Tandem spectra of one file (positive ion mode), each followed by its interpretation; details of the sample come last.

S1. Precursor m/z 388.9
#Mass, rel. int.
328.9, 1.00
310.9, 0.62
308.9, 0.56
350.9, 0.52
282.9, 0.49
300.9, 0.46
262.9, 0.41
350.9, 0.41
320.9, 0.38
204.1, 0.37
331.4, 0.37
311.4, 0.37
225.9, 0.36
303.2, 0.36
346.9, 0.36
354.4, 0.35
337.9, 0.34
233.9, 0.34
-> Likely inorganic or metal-containing ion. Retention time: 13.9 min.

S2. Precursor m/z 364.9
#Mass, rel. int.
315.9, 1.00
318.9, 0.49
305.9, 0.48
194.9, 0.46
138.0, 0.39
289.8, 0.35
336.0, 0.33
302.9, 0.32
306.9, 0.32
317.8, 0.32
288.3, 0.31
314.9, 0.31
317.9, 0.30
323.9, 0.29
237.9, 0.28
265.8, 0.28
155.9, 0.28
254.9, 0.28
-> Likely inorganic or metal-containing ion. Retention time: 14.0 min.

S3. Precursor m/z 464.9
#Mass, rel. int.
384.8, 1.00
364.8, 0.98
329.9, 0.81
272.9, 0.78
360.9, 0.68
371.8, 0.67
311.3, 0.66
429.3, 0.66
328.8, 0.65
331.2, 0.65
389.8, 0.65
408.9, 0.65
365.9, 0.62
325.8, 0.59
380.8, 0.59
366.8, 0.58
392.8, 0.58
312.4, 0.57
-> Likely inorganic or metal-containing ion. Retention time: 13.9 min.

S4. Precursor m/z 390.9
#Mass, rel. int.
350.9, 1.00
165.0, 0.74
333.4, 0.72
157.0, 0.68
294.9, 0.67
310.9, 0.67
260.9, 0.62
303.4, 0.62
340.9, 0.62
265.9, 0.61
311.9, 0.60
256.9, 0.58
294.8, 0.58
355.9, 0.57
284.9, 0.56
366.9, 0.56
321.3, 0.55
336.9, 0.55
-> Likely inorganic or metal-containing ion. Retention time: 14.0 min.

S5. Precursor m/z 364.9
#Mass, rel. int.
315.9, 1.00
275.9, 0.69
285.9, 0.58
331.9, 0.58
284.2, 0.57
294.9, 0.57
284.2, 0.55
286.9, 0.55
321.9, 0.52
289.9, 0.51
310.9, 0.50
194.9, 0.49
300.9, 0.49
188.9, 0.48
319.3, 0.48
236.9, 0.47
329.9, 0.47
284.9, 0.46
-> Likely inorganic or metal-containing ion. Retention time: 13.8 min.

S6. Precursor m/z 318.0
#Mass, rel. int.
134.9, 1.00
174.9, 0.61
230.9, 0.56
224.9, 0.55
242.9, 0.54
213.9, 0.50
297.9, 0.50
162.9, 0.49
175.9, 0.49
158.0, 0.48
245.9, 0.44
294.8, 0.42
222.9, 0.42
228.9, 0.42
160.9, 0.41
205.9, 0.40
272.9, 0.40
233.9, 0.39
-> Likely inorganic or metal-containing ion. Retention time: 13.9 min.

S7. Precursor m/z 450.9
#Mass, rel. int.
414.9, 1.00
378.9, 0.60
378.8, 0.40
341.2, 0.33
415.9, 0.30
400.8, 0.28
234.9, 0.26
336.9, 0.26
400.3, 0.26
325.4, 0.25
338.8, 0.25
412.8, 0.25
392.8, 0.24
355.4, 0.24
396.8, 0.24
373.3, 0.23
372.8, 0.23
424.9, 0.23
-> Likely inorganic or metal-containing ion. Retention time: 13.8 min.

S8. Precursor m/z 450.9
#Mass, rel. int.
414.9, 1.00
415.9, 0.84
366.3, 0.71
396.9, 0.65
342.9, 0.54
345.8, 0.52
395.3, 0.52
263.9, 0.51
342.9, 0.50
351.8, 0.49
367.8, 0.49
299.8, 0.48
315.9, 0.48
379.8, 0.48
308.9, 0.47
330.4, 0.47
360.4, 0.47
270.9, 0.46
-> Likely inorganic or metal-containing ion. Retention time: 13.8 min.

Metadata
The study covers: Acropora yongei, Pocillopora damicornis, Bryopsis, Halimeda
MS platform: maXis
Method: maXis instrument
Dataset: coral-algae laboratory interaction experiments
